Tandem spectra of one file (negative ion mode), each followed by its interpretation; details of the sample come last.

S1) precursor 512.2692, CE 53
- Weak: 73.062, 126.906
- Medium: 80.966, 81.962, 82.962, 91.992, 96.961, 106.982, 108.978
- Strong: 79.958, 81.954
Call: Main product ions: 108.978 CHO6-, 96.961 HO4S-, 80.966 HO3S-. Likely formula C26H43NO7S ([M-H]-, ion C26H42NO7S-). Much of the strong signal is not assigned to this ion. Elutes at 3.1 min.

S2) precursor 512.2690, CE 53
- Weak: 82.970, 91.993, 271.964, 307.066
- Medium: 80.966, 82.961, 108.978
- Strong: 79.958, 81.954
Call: Main product ions: 108.978 CHO6-, 80.966 HO3S-. Likely formula C26H43NO7S ([M-H]-, ion C26H42NO7S-). Much of the strong signal is not assigned to this ion. Elutes at 3.2 min.

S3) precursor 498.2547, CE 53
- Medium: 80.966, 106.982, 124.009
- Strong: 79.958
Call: Likely formula C25H41NO7S ([M-H]-, ion C25H40NO7S-). The spectrum may be mixed. Elutes at 3.4 min.
Ranked candidates for C25H41NO7S [M-H]-: 0.12 CC(CC(=O)NCCS(=O)(=O)O)C1CCC2C3C(=O)CC4CC(O)CCC4(C)C3CC(O)C12C (in silico) | 0.88 other

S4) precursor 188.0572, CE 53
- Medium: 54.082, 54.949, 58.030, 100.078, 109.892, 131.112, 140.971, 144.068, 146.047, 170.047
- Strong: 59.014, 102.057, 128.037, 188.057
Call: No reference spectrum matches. No formula scored well. Precursor loses CO2 to 144.068, C2H4O2 to 128.037, C3H2O3 to 102.057, C5H7NO3 to 59.014. Small ions: 146.047 C6H4N5-, 59.014 C2H3O2-, 58.030 C2H4NO-. Elutes at 3.4 min.

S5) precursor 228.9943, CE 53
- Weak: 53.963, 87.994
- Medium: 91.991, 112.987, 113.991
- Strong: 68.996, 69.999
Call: Ion formula C4H3F6O4-; adduct and structure open. Class: Organooxygen compounds. This scan alone may not settle the call. Elutes at 3.4 min.

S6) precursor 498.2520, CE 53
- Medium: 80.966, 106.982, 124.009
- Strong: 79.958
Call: Likely formula C25H41NO7S ([M-H]-, ion C25H40NO7S-). The spectrum may be mixed. Elutes at 3.4 min.
Ranked candidates for C25H41NO7S [M-H]-: 0.12 CC(CC(=O)NCCS(=O)(=O)O)C1CCC2C3C(=O)CC4CC(O)CCC4(C)C3CC(O)C12C (in silico) | 0.88 other

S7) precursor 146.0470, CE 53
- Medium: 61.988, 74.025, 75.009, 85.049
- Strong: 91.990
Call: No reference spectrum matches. No formula scored well. Small ions: 75.009 C2H3O3-, 74.025 C2H4NO2-. Often a marker: 74.025 (glycinate); isomers are possible. Elutes at 3.6 min.

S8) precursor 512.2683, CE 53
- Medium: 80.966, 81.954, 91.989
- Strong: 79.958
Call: Likely formula C26H43NO7S ([M-H]-, ion C26H42NO7S-). Class: Steroids and steroid derivatives. This scan alone may not settle the call. Elutes at 3.7 min.
Ranked candidates for C26H43NO7S [M-H]-: 0.12 CC(C=CC(=O)NCCS(=O)(=O)O)C1CCC2C3C(O)C(O)C4CC(O)CCC4(C)C3CCC12C | 0.03 CC(CCC(=O)NCCS(=O)(=O)O)C1CCC2C3C(O)C=C4CC(O)CCC4(C)C3CC(O)C12C (in silico) | 0.85 other

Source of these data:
MS platform: Thermo Q Exactive Orbitrap
Run details: run type: pooled QC; material: Duodenum; treatment group: Quality Control; chromatography: HILIC; Merck SeQuant ZIC-HILIC (150 x 2.1 mm, 5 µm); sample source: Quality Control
Study: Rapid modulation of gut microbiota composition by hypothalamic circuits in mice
